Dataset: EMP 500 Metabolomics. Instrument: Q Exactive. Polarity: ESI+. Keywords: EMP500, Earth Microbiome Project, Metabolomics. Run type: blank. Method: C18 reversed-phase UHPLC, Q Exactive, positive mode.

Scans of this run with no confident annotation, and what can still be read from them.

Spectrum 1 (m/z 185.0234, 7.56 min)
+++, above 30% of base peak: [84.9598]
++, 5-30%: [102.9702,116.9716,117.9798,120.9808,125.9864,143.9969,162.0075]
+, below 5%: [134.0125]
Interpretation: Reads as calcium adduct ion (CaC5H9N2O3+). Estimated probability 0.93.

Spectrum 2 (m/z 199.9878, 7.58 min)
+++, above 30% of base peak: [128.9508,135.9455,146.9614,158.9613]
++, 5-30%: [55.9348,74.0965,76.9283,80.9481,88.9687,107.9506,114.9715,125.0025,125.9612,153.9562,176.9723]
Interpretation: Reads as inorganic or metal-containing ion. Estimated probability 0.80.

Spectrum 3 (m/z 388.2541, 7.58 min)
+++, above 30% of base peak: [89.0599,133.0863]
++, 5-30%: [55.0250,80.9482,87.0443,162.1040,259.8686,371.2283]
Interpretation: [M+NH4]+ of C16H34O9; best candidate, uncertain: Octaethylene glycol, OCCOCCOCCOCCOCCOCCOCCOCCO. Class: Organooxygen compounds. Estimated probability 0.51.
Annotated peaks: m/z 87.0443 C4H7O2+; m/z 89.0599 C4H9O2+; m/z 133.0863 C6H13O3+; m/z 371.2283 C16H35O9+ (NH3 lost)
Structure candidates for C16H34O9 [M+NH4]+, most likely first: Octaethylene glycol, OCCOCCOCCOCCOCCOCCOCCOCCO 0.51; other 0.49

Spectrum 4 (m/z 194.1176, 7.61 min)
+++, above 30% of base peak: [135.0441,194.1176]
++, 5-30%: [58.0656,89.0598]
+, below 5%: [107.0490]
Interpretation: [M]+ of C11H16NO2; best candidate, uncertain: (4-carboxyphenyl)methyl-trimethylazanium, C[N+](C)(C)Cc1ccc(C(=O)O)cc1. Estimated probability 0.57.
Annotated peaks: m/z 58.0656 C3H8N+ (C8H8O2 lost); m/z 107.0490 C7H7O+ (C4H9NO lost); m/z 135.0441 C8H7O2+ (C3H9N lost); m/z 194.1176 precursor
Structure candidates for C11H16NO2 [M]+, most likely first: (4-carboxyphenyl)methyl-trimethylazanium, C[N+](C)(C)Cc1ccc(C(=O)O)cc1 0.57; (3-carboxyphenyl)methyl-trimethylazanium, C[N+](C)(C)Cc1cccc(C(=O)O)c1 0.06; other 0.37

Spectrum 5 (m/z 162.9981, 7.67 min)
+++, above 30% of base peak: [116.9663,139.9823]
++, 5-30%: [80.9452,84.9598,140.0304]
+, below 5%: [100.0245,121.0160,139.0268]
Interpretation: Reads as inorganic or metal-containing ion. This scan alone may not settle the call. Estimated probability 0.78.

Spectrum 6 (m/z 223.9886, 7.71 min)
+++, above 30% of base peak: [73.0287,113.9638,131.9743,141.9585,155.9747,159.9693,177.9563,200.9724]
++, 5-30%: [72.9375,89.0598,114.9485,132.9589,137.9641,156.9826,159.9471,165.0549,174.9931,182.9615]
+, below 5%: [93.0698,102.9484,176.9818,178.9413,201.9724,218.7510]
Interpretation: Reads as inorganic or metal-containing ion. Estimated probability 0.80.

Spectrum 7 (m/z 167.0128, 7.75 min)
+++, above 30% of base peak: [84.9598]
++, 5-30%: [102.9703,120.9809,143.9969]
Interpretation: Reads as inorganic or metal-containing ion. Estimated probability 0.80.

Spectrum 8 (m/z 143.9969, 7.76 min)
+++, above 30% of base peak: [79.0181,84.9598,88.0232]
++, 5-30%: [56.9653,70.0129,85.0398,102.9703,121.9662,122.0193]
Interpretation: Unassigned.

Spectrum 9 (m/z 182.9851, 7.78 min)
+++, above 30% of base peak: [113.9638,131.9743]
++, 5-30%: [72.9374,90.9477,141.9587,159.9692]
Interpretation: Reads as inorganic or metal-containing ion. Estimated probability 0.80.

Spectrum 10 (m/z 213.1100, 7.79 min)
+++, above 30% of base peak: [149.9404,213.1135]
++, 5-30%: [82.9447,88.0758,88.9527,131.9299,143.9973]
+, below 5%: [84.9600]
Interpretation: Reads as inorganic or metal-containing ion. Estimated probability 0.80.

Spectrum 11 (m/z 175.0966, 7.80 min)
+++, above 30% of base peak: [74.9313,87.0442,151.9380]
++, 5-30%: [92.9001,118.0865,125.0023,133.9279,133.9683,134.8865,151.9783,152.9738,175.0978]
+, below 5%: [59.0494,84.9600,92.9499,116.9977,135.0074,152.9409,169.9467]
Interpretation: Ion formula C8H15O4+; adduct and structure open. This scan alone may not settle the call. Much of the strong signal is not assigned to this ion.

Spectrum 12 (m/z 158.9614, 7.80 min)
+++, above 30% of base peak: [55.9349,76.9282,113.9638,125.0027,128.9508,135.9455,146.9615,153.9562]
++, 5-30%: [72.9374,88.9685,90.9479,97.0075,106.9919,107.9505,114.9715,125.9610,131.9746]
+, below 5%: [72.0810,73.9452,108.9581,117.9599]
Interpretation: Reads as inorganic or metal-containing ion. Estimated probability 0.80.

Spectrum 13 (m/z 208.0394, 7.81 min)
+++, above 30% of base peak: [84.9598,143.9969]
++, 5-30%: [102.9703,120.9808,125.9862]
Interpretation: Reads as calcium adduct ion (CaC7H10N3O2+). Estimated probability 0.80.

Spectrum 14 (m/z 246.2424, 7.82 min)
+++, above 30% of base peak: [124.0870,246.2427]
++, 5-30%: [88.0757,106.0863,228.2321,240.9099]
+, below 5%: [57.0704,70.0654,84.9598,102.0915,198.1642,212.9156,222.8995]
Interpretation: Best ion formula, uncertain: C14H32NO2+.

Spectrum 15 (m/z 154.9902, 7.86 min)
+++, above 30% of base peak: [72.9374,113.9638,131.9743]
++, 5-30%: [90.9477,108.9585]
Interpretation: Reads as inorganic or metal-containing ion. Estimated probability 0.80.

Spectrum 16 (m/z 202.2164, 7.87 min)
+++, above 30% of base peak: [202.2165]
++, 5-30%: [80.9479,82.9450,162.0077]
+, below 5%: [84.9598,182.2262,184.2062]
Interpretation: Best ion formula, uncertain: C12H28NO+. This scan alone may not settle the call.
